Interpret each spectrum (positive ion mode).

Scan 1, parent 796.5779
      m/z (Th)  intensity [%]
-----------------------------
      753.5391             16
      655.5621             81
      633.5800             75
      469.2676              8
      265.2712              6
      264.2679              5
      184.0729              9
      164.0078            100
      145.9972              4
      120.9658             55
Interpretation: Ion formula probably C43H84NNaO8P+. Likely class: Glycerophospholipids. Observed at 3645 s.
Peaks:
145.9972: C2H6NNaO3P+
164.0078: C2H8NNaO4P+
264.2679: C18H34N+
469.2676: C23H43NaO6P+
655.5621: C41H76NaO4+ (loss of C2H8NO4P)
753.5391: C41H79NaO8P+ (loss of C2H5N)

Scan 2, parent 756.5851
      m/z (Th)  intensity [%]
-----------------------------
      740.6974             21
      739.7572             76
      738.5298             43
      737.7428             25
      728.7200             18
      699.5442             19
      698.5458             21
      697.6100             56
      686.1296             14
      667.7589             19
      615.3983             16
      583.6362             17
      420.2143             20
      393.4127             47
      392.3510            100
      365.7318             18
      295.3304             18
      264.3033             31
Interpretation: Tentatively the lipid PE O-38:3 (C43H82NO7P, [M+H]+). Observed at 3648 s.

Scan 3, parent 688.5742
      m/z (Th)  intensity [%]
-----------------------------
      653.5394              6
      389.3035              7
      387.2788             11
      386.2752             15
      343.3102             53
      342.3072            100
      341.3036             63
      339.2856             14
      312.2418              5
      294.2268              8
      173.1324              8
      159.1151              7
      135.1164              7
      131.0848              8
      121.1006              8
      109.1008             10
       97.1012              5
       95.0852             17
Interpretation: Low-mass fragments fit 173.1324 C13H17+, 135.1164 C10H15+, 131.0848 C10H11+, 121.1006 C9H13+, 109.1008 C8H13+, 97.1012 C7H13+, 95.0852 C7H11+. Observed at 3648 s.

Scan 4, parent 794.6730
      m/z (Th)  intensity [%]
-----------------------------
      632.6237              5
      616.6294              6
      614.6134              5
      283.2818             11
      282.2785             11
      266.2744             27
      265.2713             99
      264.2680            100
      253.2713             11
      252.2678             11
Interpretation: Composition C48H90NO7+; not identified further. What was isolated is the M+2 isotope of that ion. Observed at 3650 s.

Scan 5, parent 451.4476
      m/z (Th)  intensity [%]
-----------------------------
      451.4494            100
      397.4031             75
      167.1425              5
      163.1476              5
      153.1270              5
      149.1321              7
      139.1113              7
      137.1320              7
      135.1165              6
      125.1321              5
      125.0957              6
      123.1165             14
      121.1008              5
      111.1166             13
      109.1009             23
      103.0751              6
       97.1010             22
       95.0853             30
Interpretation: Formula candidates: C30H59O2+ 0.84. Under C30H59O2+: main product ions: 397.4031 C26H53O2+, 167.1425 C11H19O+, 163.1476 C12H19+, 153.1270 C10H17O+, 149.1321 C11H17+, 139.1113 C9H15O+, 137.1320 C10H17+, 135.1165 C10H15+, 125.1321 C9H17+, 125.0957 C8H13O+, 123.1165 C9H15+, 121.1008 C9H13+, 111.1166 C8H15+, 109.1009 C8H13+, 103.0751 C5H11O2+, 97.1010 C7H13+, 95.0853 C7H11+. Observed at 3653 s.

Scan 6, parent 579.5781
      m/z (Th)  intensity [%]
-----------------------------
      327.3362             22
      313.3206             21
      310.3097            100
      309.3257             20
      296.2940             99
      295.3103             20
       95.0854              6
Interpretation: Likely N-[2-(heptadecanoylamino)ethyl]octadecanamide, CCCCCCCCCCCCCCCCCC(=O)NCCNC(=O)CCCCCCCCCCCCCCCC or a close isomer (C37H74N2O2, [M+H]+). Likely class: Fatty Acyls. Observed at 3655 s.
Ranked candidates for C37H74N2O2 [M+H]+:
N-[2-(heptadecanoylamino)ethyl]octadecanamide, CCCCCCCCCCCCCCCCCC(=O)NCCNC(=O)CCCCCCCCCCCCCCCC (0.74)
something else (0.26)
Peaks:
95.0854: C7H11+
295.3103: C19H39N2+
296.2940: C19H38NO+
309.3257: C20H41N2+
310.3097: C20H40NO+
313.3206: C19H41N2O+
327.3362: C20H43N2O+

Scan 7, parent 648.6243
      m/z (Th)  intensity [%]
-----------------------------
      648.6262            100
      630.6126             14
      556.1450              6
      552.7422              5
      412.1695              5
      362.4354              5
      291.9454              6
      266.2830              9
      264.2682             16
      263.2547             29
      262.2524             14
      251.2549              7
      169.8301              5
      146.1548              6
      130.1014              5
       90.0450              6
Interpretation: Ion formula probably C42H82NO3+. Observed at 3657 s.

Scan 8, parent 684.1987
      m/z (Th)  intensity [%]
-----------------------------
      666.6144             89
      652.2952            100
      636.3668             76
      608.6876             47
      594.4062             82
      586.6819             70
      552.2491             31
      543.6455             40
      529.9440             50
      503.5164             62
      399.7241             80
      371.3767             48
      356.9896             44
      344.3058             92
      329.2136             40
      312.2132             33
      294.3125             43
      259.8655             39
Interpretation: Reads as siloxane background ion. A better scan would help confirm this. Observed at 3662 s.

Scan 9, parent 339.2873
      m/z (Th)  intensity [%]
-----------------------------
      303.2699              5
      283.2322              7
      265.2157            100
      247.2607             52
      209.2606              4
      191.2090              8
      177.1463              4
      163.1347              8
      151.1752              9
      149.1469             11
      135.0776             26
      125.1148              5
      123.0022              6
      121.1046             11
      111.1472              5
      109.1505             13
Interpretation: Ion formula probably C21H39O3+. Observed at 3666 s.

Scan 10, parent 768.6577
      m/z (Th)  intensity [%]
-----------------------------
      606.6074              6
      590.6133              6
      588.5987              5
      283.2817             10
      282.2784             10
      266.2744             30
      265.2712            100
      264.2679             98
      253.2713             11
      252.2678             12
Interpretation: Ion formula probably C46H88NO7+. What was isolated is the M+2 isotope of that ion. Observed at 3666 s.

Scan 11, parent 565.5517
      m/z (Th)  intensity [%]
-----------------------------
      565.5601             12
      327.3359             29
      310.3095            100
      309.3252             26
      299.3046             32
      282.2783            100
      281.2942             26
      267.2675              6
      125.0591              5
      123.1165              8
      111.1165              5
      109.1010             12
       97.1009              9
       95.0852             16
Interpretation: Low-mass fragments fit 123.1165 C9H15+, 111.1165 C8H15+, 109.1010 C8H13+, 97.1009 C7H13+, 95.0852 C7H11+. Observed at 3674 s.

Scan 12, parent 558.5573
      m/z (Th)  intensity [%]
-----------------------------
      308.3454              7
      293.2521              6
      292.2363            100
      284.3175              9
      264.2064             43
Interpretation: Composition C38H72NO+; not identified further. A better scan would help confirm this. Observed at 3679 s.

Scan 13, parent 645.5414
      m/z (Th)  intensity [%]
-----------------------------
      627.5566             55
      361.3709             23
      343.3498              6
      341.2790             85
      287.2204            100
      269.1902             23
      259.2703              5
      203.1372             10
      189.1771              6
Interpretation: Ion formula probably C41H73O5+. A better scan would help confirm this. Much of the strong signal is not assigned to this ion. Observed at 3680 s.

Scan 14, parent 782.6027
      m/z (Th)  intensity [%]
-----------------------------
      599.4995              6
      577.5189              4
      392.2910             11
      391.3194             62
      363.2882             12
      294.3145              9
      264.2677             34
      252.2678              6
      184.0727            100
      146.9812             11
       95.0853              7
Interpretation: Ion formula probably C45H85NO7P+. Observed at 3682 s.
Peaks:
95.0853: C7H11+
184.0727: C5H15NO4P+
252.2678: C17H34N+
264.2677: C18H34N+
294.3145: C20H40N+
363.2882: C23H39O3+
391.3194: C25H43O3+
392.2910: C20H43NO4P+
577.5189: C37H69O4+
599.4995: C39H67O4+ (loss of C6H18NO3P)

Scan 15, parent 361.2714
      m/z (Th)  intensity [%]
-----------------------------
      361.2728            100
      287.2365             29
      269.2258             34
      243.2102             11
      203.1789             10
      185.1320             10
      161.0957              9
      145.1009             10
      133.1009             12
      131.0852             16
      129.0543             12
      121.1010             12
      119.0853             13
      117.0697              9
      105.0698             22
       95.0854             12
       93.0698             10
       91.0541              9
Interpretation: Tentatively the lipid MG 20:4 (C23H38O4, [M+H-H2O]+). Observed at 3689 s.
Peaks:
91.0541: C7H7+
93.0698: C7H9+
95.0854: C7H11+
105.0698: C8H9+
117.0697: C9H9+
119.0853: C9H11+
121.1010: C9H13+
129.0543: C6H9O3+
131.0852: C10H11+
133.1009: C10H13+
145.1009: C11H13+
161.0957: C11H13O+
185.1320: C14H17+ (loss of C9H20O3)
203.1789: C15H23+ (loss of C8H14O3)
243.2102: C18H27+ (loss of C5H10O3)
269.2258: C20H29+ (loss of C3H8O3)
287.2365: C20H31O+ (loss of C3H6O2)
361.2728: C23H37O3+ (precursor)

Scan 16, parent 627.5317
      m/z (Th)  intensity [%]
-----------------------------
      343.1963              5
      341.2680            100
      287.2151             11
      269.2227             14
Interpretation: Ion formula probably C41H71O4+. Observed at 3700 s.
Peaks:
341.2680: C20H37O4+

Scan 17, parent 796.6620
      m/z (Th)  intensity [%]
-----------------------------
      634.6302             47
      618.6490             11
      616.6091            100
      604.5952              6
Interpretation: Ion formula probably C47H90NO8+. Observed at 3703 s.

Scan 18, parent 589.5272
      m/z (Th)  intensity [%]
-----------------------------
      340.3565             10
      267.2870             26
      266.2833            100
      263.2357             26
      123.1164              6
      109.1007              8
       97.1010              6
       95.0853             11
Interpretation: Ion formula probably C37H69N2O3+. Another ion of the same compound would help confirm this. Observed at 3708 s.
Peaks:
95.0853: C7H11+
97.1010: C7H13+
109.1007: C8H13+
123.1164: C9H15+
263.2357: C18H31O+
266.2833: C18H36N+
340.3565: C22H46NO+

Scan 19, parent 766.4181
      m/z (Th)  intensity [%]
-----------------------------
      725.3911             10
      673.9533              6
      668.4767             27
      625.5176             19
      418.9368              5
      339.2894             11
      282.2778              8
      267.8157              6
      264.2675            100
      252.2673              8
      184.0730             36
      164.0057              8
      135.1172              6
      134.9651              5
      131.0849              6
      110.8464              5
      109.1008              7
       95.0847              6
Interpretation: Low-mass fragments fit 135.1172 C10H15+, 131.0849 C10H11+, 109.1008 C8H13+, 95.0847 C7H11+. Observed at 3718 s.

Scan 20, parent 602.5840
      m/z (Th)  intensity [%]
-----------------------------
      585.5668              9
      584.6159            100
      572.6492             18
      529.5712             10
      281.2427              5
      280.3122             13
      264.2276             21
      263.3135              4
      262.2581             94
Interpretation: Composition C40H76NO2+; not identified further. A better scan would help confirm this. Observed at 3721 s.

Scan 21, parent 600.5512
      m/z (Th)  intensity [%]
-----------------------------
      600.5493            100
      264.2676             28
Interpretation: Formula candidates: C36H74NO5+ 0.55. Observed at 3724 s.

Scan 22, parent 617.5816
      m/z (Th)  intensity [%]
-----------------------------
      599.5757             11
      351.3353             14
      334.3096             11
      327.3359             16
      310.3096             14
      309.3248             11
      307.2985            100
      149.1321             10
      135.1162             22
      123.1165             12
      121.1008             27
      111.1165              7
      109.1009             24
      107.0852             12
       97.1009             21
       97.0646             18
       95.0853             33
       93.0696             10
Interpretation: Low-mass fragments fit 149.1321 C11H17+, 135.1162 C10H15+, 123.1165 C9H15+, 121.1008 C9H13+, 111.1165 C8H15+, 109.1009 C8H13+, 107.0852 C8H11+, 97.1009 C7H13+, 97.0646 C6H9O+, 95.0853 C7H11+, 93.0696 C7H9+. Formula candidates: C41H77O3+ 0.15. Observed at 3738 s.

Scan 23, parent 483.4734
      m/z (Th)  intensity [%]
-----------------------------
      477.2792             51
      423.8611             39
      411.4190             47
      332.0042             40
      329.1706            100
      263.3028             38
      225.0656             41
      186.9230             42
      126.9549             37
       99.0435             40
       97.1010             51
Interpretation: Ion formula probably C31H63O3+. A better scan would help confirm this. Observed at 3743 s.

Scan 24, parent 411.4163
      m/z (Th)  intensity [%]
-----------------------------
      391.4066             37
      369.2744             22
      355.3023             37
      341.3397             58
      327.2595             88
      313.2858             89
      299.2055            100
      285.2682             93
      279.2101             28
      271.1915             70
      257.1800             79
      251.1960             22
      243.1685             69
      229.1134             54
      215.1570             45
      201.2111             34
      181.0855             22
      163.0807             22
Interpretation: Ion formula probably C27H55O2+. A better scan would help confirm this. Much of the strong signal is not assigned to this ion. Observed at 3747 s.

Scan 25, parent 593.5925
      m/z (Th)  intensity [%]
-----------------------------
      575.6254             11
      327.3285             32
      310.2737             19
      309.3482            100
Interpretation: Ion formula probably C38H77N2O2+. A better scan would help confirm this. Much of the strong signal is not assigned to this ion. Observed at 3753 s.

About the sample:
Sample origin: Mus musculus
MS platform: LTQ Orbitrap Velos
Time: 6 days
Strain: C57BL/6J
Material: brain cortex
Method: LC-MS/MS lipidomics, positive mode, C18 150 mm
Treatment: wild-type West Nile virus
Extract: MPLEx chloroform/methanol, lipid phase
Dataset: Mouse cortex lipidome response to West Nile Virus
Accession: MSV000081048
